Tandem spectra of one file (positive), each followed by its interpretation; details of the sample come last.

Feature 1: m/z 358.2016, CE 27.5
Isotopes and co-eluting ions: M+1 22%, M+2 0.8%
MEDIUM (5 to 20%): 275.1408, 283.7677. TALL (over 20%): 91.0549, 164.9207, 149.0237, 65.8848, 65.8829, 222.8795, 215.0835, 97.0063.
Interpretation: Ion formula probably C21H28NO4+. This scan alone may not settle the call. Some main peaks are unassigned, so the spectrum may be mixed. Elutes at 6.6 min.

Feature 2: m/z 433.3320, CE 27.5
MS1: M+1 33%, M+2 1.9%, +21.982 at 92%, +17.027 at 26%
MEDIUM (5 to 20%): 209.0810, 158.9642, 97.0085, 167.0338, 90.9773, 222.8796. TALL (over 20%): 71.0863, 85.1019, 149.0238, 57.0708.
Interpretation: Likely formula C27H44O4 ([M+H]+, ion C27H45O4+). Estimated probability 0.90. Elutes at 6.6 min.
Structure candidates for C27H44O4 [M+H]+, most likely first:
  CC(C)CCCCCCCOC(=O)c1ccccc1C(=O)OCCCCCCC(C)C (14%)
  2-O-decyl 1-O-nonyl benzene-1,2-dicarboxylate, CCCCCCCCCCOC(=O)c1ccccc1C(=O)OCCCCCCCCC (9%)
  not listed (77%)
Fragment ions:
  57.0708 C4H9+
  71.0863 C5H11+
  85.1019 C6H13+
  149.0238 C8H5O3+
  167.0338 C8H7O4+
  209.0810 C11H13O4+

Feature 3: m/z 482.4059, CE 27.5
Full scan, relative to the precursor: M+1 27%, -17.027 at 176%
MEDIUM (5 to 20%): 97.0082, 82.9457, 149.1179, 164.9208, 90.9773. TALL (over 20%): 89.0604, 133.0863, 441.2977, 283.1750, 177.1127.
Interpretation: Likely formula C25H52O7 ([M+NH4]+, ion C25H56NO7+). Estimated probability 0.88. Elutes at 6.7 min.
Structure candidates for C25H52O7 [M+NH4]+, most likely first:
  CCCCCCCCCCCCCOCCOCCOCCOCCOCCOCCO (27%)
  CCCCCCCCCCCC(C)OCCOCCOCCOCCOCCOCCO (in silico) (8%)
  not listed (65%)
Fragment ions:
  149.1179 C7H17O3+
  283.1750 C12H27O7+

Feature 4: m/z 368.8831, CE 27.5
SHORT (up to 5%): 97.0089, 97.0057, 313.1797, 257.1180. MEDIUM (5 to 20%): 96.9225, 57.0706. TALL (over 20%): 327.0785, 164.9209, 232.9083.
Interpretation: Likely inorganic or metal-containing ion. Estimated probability 0.80. The spectrum may be mixed. Elutes at 6.7 min.

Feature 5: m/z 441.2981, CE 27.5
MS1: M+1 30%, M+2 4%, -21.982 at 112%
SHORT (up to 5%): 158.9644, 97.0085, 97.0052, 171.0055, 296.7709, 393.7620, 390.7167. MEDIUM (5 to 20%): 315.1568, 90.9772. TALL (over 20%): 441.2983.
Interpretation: Likely Diisononyl phthalate, CC(C)CCCCCCOC(=O)c1ccccc1C(=O)OCCCCCCC(C)C or a close isomer (C26H42O4, [M+Na]+). Estimated probability 0.71. Elutes at 6.7 min.
Structure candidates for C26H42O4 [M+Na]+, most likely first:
  Diisononyl phthalate, CC(C)CCCCCCOC(=O)c1ccccc1C(=O)OCCCCCCC(C)C (71%)
  Bis(3,5,5-trimethylhexyl) phthalate, CC(CCOC(=O)c1ccccc1C(=O)OCCC(C)CC(C)(C)C)CC(C)(C)C (7%)
  Dinonyl phthalate, CCCCCCCCCOC(=O)c1ccccc1C(=O)OCCCCCCCCC (5%)
  bis(2,4-dimethylheptyl) benzene-1,2-dicarboxylate, CCCC(C)CC(C)COC(=O)c1ccccc1C(=O)OCC(C)CC(C)CCC (3%)
  not listed (14%)
Fragment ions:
  315.1568 C17H24NaO4+
  441.2983 C26H42NaO4+ (precursor)

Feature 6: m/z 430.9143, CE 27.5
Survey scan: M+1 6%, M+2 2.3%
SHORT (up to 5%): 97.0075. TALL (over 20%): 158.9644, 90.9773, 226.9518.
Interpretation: Likely salt cluster ion: C6H6O12Na7+. Estimated probability 0.84. Elutes at 6.7 min.

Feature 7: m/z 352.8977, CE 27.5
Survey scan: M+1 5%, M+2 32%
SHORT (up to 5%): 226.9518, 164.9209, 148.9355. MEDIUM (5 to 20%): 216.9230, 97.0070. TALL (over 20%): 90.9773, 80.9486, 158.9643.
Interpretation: Likely inorganic or metal-containing ion. Estimated probability 0.80. Elutes at 6.7 min.

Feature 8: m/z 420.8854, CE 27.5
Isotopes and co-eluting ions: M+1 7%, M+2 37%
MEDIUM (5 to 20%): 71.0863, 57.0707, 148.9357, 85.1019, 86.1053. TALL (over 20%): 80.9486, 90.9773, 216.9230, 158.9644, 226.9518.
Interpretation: Likely inorganic or metal-containing ion. Estimated probability 0.80. Elutes at 6.7 min.

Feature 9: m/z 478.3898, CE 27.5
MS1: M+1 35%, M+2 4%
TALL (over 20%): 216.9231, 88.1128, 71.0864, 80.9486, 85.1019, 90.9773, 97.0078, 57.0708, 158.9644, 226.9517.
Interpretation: Ion formula probably C29H52NO4+. This scan alone may not settle the call. Some main peaks are unassigned, so the spectrum may be mixed. Elutes at 6.7 min.

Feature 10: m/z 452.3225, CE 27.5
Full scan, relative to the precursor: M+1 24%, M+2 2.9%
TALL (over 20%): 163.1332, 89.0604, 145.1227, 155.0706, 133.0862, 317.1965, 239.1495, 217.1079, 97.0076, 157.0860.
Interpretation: [M+NH4]+ of C22H42O8, probably Bis[2-(2-butoxyethoxy)ethyl] hexandioate, CCCCOCCOCCOC(=O)CCCCC(=O)OCCOCCOCCCC. Estimated probability 0.71. Elutes at 6.7 min.
Structure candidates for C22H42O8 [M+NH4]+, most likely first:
  Bis[2-(2-butoxyethoxy)ethyl] hexandioate, CCCCOCCOCCOC(=O)CCCCC(=O)OCCOCCOCCCC (71%)
  not listed (29%)
Fragment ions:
  89.0604 C4H9O2+
  133.0862 C6H13O3+
  145.1227 C8H17O2+ (piece *CCOCCOCCCC)
  155.0706 C8H11O3+
  157.0860 C8H13O3+
  163.1332 C8H19O3+ (piece *OCCOCCOCCCC)
  217.1079 C10H17O5+
  239.1495 C10H23O6+

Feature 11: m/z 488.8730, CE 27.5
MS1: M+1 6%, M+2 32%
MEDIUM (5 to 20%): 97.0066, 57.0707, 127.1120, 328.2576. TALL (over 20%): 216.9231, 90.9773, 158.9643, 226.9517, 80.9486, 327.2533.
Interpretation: Likely inorganic or metal-containing ion. Estimated probability 0.80. Elutes at 6.7 min.

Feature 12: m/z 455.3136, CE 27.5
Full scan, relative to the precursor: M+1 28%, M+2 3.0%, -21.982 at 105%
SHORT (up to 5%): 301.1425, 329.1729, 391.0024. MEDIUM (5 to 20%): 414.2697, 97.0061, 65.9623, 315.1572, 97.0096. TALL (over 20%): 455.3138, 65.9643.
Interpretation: Ion formula C27H44NaO4+; adduct and structure open. This scan alone may not settle the call. Elutes at 6.7 min.

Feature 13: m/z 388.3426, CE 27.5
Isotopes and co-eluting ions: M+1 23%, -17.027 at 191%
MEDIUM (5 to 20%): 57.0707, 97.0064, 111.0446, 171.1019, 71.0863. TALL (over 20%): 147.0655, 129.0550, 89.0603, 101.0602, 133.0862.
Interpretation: [M+NH4]+ of C22H42O4, probably Di(2-ethylhexyl) adipate, CCCCC(CC)COC(=O)CCCCC(=O)OCC(CC)CCCC. Estimated probability 0.89. Elutes at 6.7 min.
Structure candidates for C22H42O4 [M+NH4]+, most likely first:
  Di(2-ethylhexyl) adipate, CCCCC(CC)COC(=O)CCCCC(=O)OCC(CC)CCCC (89%)
  not listed (11%)
Fragment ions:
  57.0707 C4H9+ (piece *CCCC)
  71.0863 C5H11+
  101.0602 C5H9O2+
  111.0446 C6H7O2+
  129.0550 C6H9O3+
  147.0655 C6H11O4+
  171.1019 C9H15O3+

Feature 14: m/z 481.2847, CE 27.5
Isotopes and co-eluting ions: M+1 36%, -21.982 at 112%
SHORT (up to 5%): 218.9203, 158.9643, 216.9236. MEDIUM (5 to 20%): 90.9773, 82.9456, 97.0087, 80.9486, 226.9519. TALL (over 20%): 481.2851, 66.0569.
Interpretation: Ion formula probably C28H43NaO3P+. This ion alone may not settle the call. Elutes at 6.7 min.

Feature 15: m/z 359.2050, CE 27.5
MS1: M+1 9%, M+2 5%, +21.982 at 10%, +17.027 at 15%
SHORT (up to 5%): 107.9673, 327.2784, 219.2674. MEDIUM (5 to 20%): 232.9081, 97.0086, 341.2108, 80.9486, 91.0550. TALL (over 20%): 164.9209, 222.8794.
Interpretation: Ion formula probably C21H28NO4+. The selected precursor is its M+1 isotope peak. Elutes at 6.7 min.

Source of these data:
Sample origin: Homo sapiens
Mass spectrometer: Thermo Q Exactive Orbitrap
Run details: treatment: adipogenic differentiation cocktail; material: Adipocyte spheroids; extract: ACN phase; time: day 6; method: ACN phase; reversed phase C18; positive mode; strain: TERT-hWA
Study: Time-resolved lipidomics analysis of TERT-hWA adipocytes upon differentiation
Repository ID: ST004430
